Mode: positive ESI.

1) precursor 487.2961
431.2340 = 14 <C25H36O4P+ loss of C4H8>; 375.1717 = 100 <C21H28O4P+>; 319.1090 = 18 <C17H20O4P+>
Identity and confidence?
Tentatively CC(C)(C)c1cc2c(c(C(C)(C)C)c1)OP(=O)(O)Oc1c(cc(C(C)(C)C)cc1C(C)(C)C)C2 (C29H43O4P, [M+H]+). Class: Organic phosphoric acids and derivatives. It comes off at 6.0 min.
Candidates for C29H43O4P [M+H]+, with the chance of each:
- CC(C)(C)c1cc2c(c(C(C)(C)C)c1)OP(=O)(O)Oc1c(cc(C(C)(C)C)cc1C(C)(C)C)C2: 0.54
- CC(C)(C)c1ccc2c(C(C)(C)C)c1Cc1c(C(C)(C)C)ccc(c1C(C)(C)C)OP(=O)(O)O2: 0.04
- COP1(=O)Oc2c(cc(C(C)(C)C)cc2C(C)(C)C)-c2cc(C(C)(C)C)cc(C(C)(C)C)c2O1: 0.04
- CC(C)(C)c1cc2c(c(C(C)(C)C)c1)Cc1c(cc(C(C)(C)C)cc1C(C)(C)C)OP(=O)(O)O2: 0.04
- none of these: 0.34

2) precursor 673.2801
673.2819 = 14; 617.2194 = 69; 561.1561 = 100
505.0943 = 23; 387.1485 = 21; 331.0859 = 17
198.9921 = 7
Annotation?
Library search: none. Ranked ion formulas (unconfirmed): C33H46NaO13+ 0.19. Precursor loses C4H8 to 617.2194. It comes off at 6.3 min.

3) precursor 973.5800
487.2638 = 100 <C35H35O2+>; 431.1961 = 42; 375.1544 = 51
319.0766 = 9; 263.1000 = 4
Best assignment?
Ion formula probably C58H87O8P2+. This scan alone may not settle the call. It comes off at 5.7 min.
Candidates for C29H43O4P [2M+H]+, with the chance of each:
- CC(C)(C)c1cc2c(c(C(C)(C)C)c1)OP(=O)(O)Oc1c(cc(C(C)(C)C)cc1C(C)(C)C)C2: 0.30
- none of these: 0.70

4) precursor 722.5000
722.5007 = 4 <C37H72NO12+ (precursor)>; 705.4796 = 5 <C37H69O12+ loss of NH3>; 335.2579 = 8 <C21H35O3+>
317.2469 = 5 <C21H33O2+>; 291.2318 = 78 <C19H31O2+>; 289.2524 = 4
273.2213 = 10 <C19H29O+>; 247.2056 = 43 <C17H27O+>; 221.1386 = 5 <C10H21O5+>
211.1328 = 4; 209.1170 = 9 <C12H17O3+>; 193.1222 = 4
191.1066 = 5 <C12H15O2+>; 177.1120 = 30 <C8H17O4+>; 175.0966 = 8 <C8H15O4+>
165.0910 = 16 <C10H13O2+>; 163.1117 = 3; 149.0962 = 5 <C10H13O+>
147.0804 = 9 <C10H11O+>; 133.0858 = 100 <C6H13O3+>; 131.0703 = 9 <C6H11O3+>
121.0646 = 11 <C8H9O+>
Which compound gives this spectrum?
[M+NH4]+ of C37H68O12; a weak lead is CCCCCCCCCc1ccc(OCCOCCOCCOCCOCCOCCOCCOCCOCCOCCOCCO)cc1 or something close to it. Class: Phenol ethers. It comes off at 6.3 min.
Candidates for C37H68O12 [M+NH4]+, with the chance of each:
- CCCCCCCCCc1ccc(OCCOCCOCCOCCOCCOCCOCCOCCOCCOCCOCCO)cc1: 0.39
- CCCCCCC(C)(C)c1ccc(OCCOCCOCCOCCOCCOCCOCCOCCOCCOCCOCCO)cc1: 0.05
- CCC(C)CCC(CC)c1ccc(OCCOCCOCCOCCOCCOCCOCCOCCOCCOCCOCCO)cc1: 0.05
- CCCCCC(C)(CC)c1ccc(OCCOCCOCCOCCOCCOCCOCCOCCOCCOCCOCCO)cc1: 0.04
- none of these: 0.47

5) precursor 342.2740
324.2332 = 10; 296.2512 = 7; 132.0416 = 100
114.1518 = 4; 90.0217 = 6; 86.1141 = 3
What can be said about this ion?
Ion formula C18H36N3O3+; adduct and structure open. This scan alone may not settle the call. It comes off at 6.2 min.

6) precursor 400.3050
277.2158 = 8; 271.1536 = 100 <C14H23O5+>; 233.1897 = 5
227.1262 = 2; 209.1169 = 11 <C12H17O3+>; 183.1016 = 5 <C10H15O3+>
177.1118 = 6; 165.0909 = 36 <C10H13O2+>; 147.0802 = 3
133.0857 = 22; 121.0646 = 28 <C8H9O+>
Annotation?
Tentatively Triton X-45(n=4), CC(C)(C)CC(C)(C)c1ccc(OCCOCCOCCOCCO)cc1 (C22H38O5, [M+NH4]+). It comes off at 6.2 min.
Candidates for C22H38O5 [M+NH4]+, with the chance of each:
- Triton X-45(n=4), CC(C)(C)CC(C)(C)c1ccc(OCCOCCOCCOCCO)cc1: 0.64
- CCCCCC(C)(C)c1ccc(OCCOCCOCCOCCO)cc1: 0.04
- none of these: 0.32

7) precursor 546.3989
529.3732 = 6 <C29H53O8+ loss of NH3>; 403.2321 = 18 <C20H35O8+>; 359.2058 = 4 <C18H31O7+>
335.2575 = 6; 315.1793 = 5 <C16H27O6+>; 291.2317 = 90 <C19H31O2+>
289.2516 = 2; 273.2210 = 6 <C19H29O+>; 247.2055 = 54 <C17H27O+>
221.1389 = 3; 211.1325 = 2; 209.1169 = 22 <C12H17O3+>
193.1217 = 3; 191.1064 = 5 <C12H15O2+>; 177.1118 = 26
165.0909 = 48 <C10H13O2+>; 163.1114 = 4 <C11H15O+>; 149.0959 = 7 <C10H13O+>
147.0804 = 14 <C10H11O+>; 135.0805 = 3; 133.0858 = 100
121.0646 = 36 <C8H9O+>
What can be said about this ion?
[M+NH4]+ of C29H52O8; a weak lead is CCCCCCCCCc1ccc(OCCOCCOCCOCCOCCOCCOCCO)cc1 or something close to it. It comes off at 6.7 min.
Candidates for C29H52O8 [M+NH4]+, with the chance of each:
- CCCCCCCCCc1ccc(OCCOCCOCCOCCOCCOCCOCCO)cc1: 0.21
- CCCCCCC(C)(C)c1ccc(OCCOCCOCCOCCOCCOCCOCCO)cc1: 0.17
- none of these: 0.62

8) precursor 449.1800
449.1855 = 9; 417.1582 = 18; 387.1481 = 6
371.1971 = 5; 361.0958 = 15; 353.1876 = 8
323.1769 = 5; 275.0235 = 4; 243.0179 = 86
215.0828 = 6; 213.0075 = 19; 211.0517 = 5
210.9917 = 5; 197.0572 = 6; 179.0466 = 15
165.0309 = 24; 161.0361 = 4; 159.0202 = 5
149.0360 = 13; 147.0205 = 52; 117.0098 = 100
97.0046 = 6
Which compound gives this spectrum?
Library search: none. Ranked ion formulas (unconfirmed): C20H31N2NaO6P+ 0.48. It comes off at 6.3 min.

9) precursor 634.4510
335.2578 = 5 <C21H35O3+>; 317.2462 = 3; 291.2317 = 90 <C19H31O2+>
289.2523 = 4; 273.2214 = 7 <C19H29O+>; 247.2055 = 54 <C17H27O+>
221.1387 = 3; 211.1326 = 3; 209.1170 = 11 <C12H17O3+>
193.1217 = 4; 191.1066 = 5 <C12H15O2+>; 177.1119 = 23 <C8H17O4+>
175.0967 = 3; 167.1062 = 3; 165.0909 = 25 <C10H13O2+>
163.1117 = 4 <C11H15O+>; 149.0959 = 7 <C10H13O+>; 147.0804 = 15 <C10H11O+>
135.0803 = 3; 133.0858 = 100 <C6H13O3+>; 131.0702 = 6 <C6H11O3+>
121.0646 = 22 <C8H9O+>
Which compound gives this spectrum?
Tentatively Nonoxynol-9, CCCCCCCCCc1ccc(OCCOCCOCCOCCOCCOCCOCCOCCOCCO)cc1 (C33H60O10, [M+NH4]+). Class: Phenol ethers. It comes off at 6.5 min.
Candidates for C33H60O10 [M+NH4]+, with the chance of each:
- Nonoxynol-9, CCCCCCCCCc1ccc(OCCOCCOCCOCCOCCOCCOCCOCCOCCO)cc1: 0.52
- CCC(C)CCC(CC)c1ccc(OCCOCCOCCOCCOCCOCCOCCOCCOCCO)cc1: 0.07
- CCC(C)CC(C)(CC)c1ccc(OCCOCCOCCOCCOCCOCCOCCOCCOCCO)cc1: 0.06
- CCCCCCC(C)(C)c1ccc(OCCOCCOCCOCCOCCOCCOCCOCCOCCO)cc1: 0.05
- none of these: 0.30

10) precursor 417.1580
417.1585 = 100 <C19H31O6P2+ (precursor)>; 361.0962 = 8 <C15H23O6P2+ loss of C4H8>; 305.0335 = 4 <C11H15O6P2+>
279.1142 = 4 <C15H20O3P+>; 271.2056 = 1; 229.0024 = 17 <C5H11O6P2+>
223.0519 = 4 <C11H12O3P+>; 215.1429 = 3 <C15H19O+>; 215.0829 = 1
210.9917 = 1 <C5H9O5P2+>; 189.1637 = 2 <C14H21+>; 165.0311 = 1
161.1323 = 1 <C12H17+>; 159.0800 = 1; 159.0206 = 1
147.1167 = 10 <C11H15+>; 147.0205 = 1 <C5H8O3P+>; 133.1011 = 1 <C10H13+>
117.0097 = 1
Which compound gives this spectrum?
Tentatively CC(C)(C)c1ccc(OP2OCC3(COP(O)OC3)CO2)c(C(C)(C)C)c1 (C19H30O6P2, [M+H]+). It comes off at 6.6 min.
Candidates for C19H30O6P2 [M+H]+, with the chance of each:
- CC(C)(C)c1ccc(OP2OCC3(COP(O)OC3)CO2)c(C(C)(C)C)c1: 0.58
- none of these: 0.42

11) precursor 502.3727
485.3471 = 9 <C27H49O7+ loss of NH3>; 361.2737 = 6; 359.2061 = 49 <C18H31O7+>
335.2580 = 5; 315.1795 = 8 <C16H27O6+>; 291.2317 = 84
273.2213 = 4 <C19H29O+>; 271.1536 = 9 <C14H23O5+>; 247.2055 = 51 <C17H27O+>
227.1268 = 2; 221.1394 = 2; 209.1170 = 30 <C12H17O3+>
191.1066 = 4; 177.1119 = 26; 167.1066 = 2
165.0909 = 73 <C10H13O2+>; 163.1117 = 3; 149.0962 = 5 <C10H13O+>
147.0805 = 14 <C10H11O+>; 133.0858 = 100; 121.0646 = 53 <C8H9O+>
Identity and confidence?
[M+NH4]+ of C27H48O7; a weak lead is CCCCCCCCCc1ccc(OCCOCCOCCOCCOCCOCCO)cc1 or something close to it. Class: Benzene and substituted derivatives. It comes off at 6.8 min.
Candidates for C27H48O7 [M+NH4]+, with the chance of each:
- CCCCCCCCCc1ccc(OCCOCCOCCOCCOCCOCCO)cc1: 0.37
- CCCCCCC(C)(C)c1ccc(OCCOCCOCCOCCOCCOCCO)cc1: 0.29
- CCC(C)CCC(CC)c1ccc(OCCOCCOCCOCCOCCOCCO)cc1: 0.04
- none of these: 0.30

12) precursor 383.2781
338.2971 = 4; 277.2161 = 17 <C18H29O2+ (*CCOCCOc1ccc(C(C)(C)CC(C)(C)C)cc1)>; 271.1536 = 83 <C14H23O5+ (*c1ccc(OCCOCCOCCOCCO)cc1)>
233.1897 = 18 <C16H25O+ (*CCOc1ccc(C(C)(C)CC(C)(C)C)cc1)>; 227.1276 = 7 <C12H19O4+>; 209.1170 = 22 <C12H17O3+>
183.1015 = 9 <C10H15O3+>; 177.1122 = 7; 165.0909 = 89 <C10H13O2+>
147.0804 = 12 <C10H11O+>; 133.0858 = 46; 121.0646 = 100 <C8H9O+>
121.0297 = 3; 93.0695 = 4
Identity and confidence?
[M+H]+ of C22H38O5, probably Triton X-45(n=4), CC(C)(C)CC(C)(C)c1ccc(OCCOCCOCCOCCO)cc1. It comes off at 6.3 min.
Candidates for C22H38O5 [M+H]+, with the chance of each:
- Triton X-45(n=4), CC(C)(C)CC(C)(C)c1ccc(OCCOCCOCCOCCO)cc1: 0.75
- none of these: 0.25

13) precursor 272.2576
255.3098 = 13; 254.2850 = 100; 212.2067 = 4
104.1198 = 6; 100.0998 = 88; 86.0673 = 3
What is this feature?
Ion formula probably C16H34NO2+. Much of the strong signal is not assigned to this ion. It comes off at 5.6 min.

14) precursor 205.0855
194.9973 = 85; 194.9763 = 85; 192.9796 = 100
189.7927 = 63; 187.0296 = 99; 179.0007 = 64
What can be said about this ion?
Ion formula C12H13O3+; adduct and structure open. This scan alone may not settle the call. It comes off at 6.4 min.

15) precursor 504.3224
487.2963 = 19 <C29H44O4P+ loss of NH3>; 431.2336 = 73 <C25H36O4P+ loss of C4H11N>; 375.1716 = 100 <C21H28O4P+>
331.0854 = 3; 319.1081 = 7 <C17H20O4P+>; 275.0234 = 5
What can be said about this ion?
Ion formula probably C29H47NO4P+. It comes off at 6.3 min.
Candidates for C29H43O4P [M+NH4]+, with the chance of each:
- CC(C)(C)c1cc2c(c(C(C)(C)C)c1)OP(=O)(O)Oc1c(cc(C(C)(C)C)cc1C(C)(C)C)C2: 0.47
- none of these: 0.53

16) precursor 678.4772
335.2578 = 4; 291.2316 = 88 <C19H31O2+>; 289.2523 = 5 <C20H33O+>
273.2210 = 8 <C19H29O+>; 247.2054 = 60 <C17H27O+>; 221.1388 = 3
211.1326 = 3; 209.1169 = 9 <C12H17O3+>; 193.1217 = 4
191.1064 = 6 <C12H15O2+>; 177.1119 = 22 <C8H17O4+>; 175.0963 = 4 <C8H15O4+>
167.1066 = 3; 165.0908 = 22 <C10H13O2+>; 163.1115 = 4 <C11H15O+>
149.0960 = 7 <C10H13O+>; 147.0804 = 15 <C10H11O+>; 135.0802 = 2
133.0858 = 100 <C6H13O3+>; 131.0702 = 7 <C6H11O3+>; 121.0646 = 18 <C8H9O+>
Best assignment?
[M+NH4]+ of C35H64O11; a weak lead is CCCCCCCCCc1ccc(OCCOCCOCCOCCOCCOCCOCCOCCOCCOCCO)cc1 or something close to it. It comes off at 6.4 min.
Candidates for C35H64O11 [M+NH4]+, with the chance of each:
- CCCCCCCCCc1ccc(OCCOCCOCCOCCOCCOCCOCCOCCOCCOCCO)cc1: 0.34
- CC(C)CC(C)CC(C)c1ccc(OCCOCCOCCOCCOCCOCCOCCOCCOCCOCCO)cc1: 0.06
- CCC(C)CCC(CC)c1ccc(OCCOCCOCCOCCOCCOCCOCCOCCOCCOCCO)cc1: 0.06
- CCCCCCC(C)(C)c1ccc(OCCOCCOCCOCCOCCOCCOCCOCCOCCOCCO)cc1: 0.04
- CC(C)CCCCCCc1ccc(OCCOCCOCCOCCOCCOCCOCCOCCOCCOCCO)cc1: 0.03
- none of these: 0.47

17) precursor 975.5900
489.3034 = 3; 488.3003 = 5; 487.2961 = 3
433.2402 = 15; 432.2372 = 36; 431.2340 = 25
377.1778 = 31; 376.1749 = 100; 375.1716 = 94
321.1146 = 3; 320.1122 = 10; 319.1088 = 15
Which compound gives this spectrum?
Ion formula probably C58H87O8P2+. What was isolated is the M+2 isotope of that ion. It comes off at 6.1 min.

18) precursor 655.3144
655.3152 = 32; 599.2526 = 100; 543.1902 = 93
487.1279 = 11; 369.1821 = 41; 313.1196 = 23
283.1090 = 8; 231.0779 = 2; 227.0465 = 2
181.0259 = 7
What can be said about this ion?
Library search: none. Ranked ion formulas (unconfirmed): C33H53O9P2+ 0.31; C38H49NaO6P+ 0.08. Precursor loses C4H8 to 599.2526. It comes off at 6.2 min.

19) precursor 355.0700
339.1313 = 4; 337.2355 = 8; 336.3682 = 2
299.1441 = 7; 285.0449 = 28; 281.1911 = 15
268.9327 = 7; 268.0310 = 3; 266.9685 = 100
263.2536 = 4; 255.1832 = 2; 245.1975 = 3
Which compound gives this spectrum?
Reads as siloxane background ion. This scan alone may not settle the call. It comes off at 6.5 min.

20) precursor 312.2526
312.2515 = 3 <C18H34NO3+ (precursor)>; 183.1014 = 100 <C10H15O3+>; 165.0910 = 17 <C10H13O2+>
121.0647 = 30 <C8H9O+>; 95.0489 = 9 <C6H7O+>
What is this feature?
Tentatively NP-40, CC(C)(C)CC(C)(C)c1ccc(OCCOCCO)cc1 (C18H30O3, [M+NH4]+). It comes off at 6.5 min.
Candidates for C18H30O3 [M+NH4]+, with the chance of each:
- NP-40, CC(C)(C)CC(C)(C)c1ccc(OCCOCCO)cc1: 0.50
- none of these: 0.50

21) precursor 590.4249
573.3997 = 4; 447.2586 = 7 <C22H39O9+>; 335.2578 = 7
291.2317 = 95 <C19H31O2+>; 289.2526 = 3; 273.2213 = 7 <C19H29O+>
247.2055 = 58 <C17H27O+>; 221.1386 = 4; 211.1327 = 3
209.1170 = 15 <C12H17O3+>; 193.1222 = 3; 191.1065 = 6 <C12H15O2+>
177.1120 = 25; 175.0963 = 3; 167.1065 = 3
165.0910 = 35 <C10H13O2+>; 163.1117 = 4 <C11H15O+>; 149.0960 = 6 <C10H13O+>
147.0804 = 15 <C10H11O+>; 133.0858 = 100; 131.0702 = 5 <C6H11O3+>
121.0646 = 26 <C8H9O+>
Identity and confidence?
[M+NH4]+ of C31H56O9; a weak lead is CCCCCCCCCc1ccc(OCCOCCOCCOCCOCCOCCOCCOCCO)cc1 or something close to it. It comes off at 6.5 min.
Candidates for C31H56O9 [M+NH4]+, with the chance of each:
- CCCCCCCCCc1ccc(OCCOCCOCCOCCOCCOCCOCCOCCO)cc1: 0.32
- CCCCCCC(C)(C)c1ccc(OCCOCCOCCOCCOCCOCCOCCOCCO)cc1: 0.06
- CCC(C)CCC(CC)c1ccc(OCCOCCOCCOCCOCCOCCOCCOCCO)cc1: 0.04
- CCCCC(CCCC)c1ccc(OCCOCCOCCOCCOCCOCCOCCOCCO)cc1: 0.04
- CCCCCC(C)(CC)c1ccc(OCCOCCOCCOCCOCCOCCOCCOCCO)cc1: 0.03
- none of these: 0.51

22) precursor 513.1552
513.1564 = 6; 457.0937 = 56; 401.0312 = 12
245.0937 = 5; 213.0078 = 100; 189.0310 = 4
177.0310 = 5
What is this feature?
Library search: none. Ranked ion formulas (unconfirmed): C26H26N4NaO4S+ 0.15. Precursor loses C4H8 to 457.0937. It comes off at 5.5 min.

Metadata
Source: Homo sapiens
Mass spectrometer: LTQ Velos ETD
Material: cerebrospinal fluid
Clinical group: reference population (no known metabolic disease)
Method: lipidomics LC-MS/MS positive mode
Study: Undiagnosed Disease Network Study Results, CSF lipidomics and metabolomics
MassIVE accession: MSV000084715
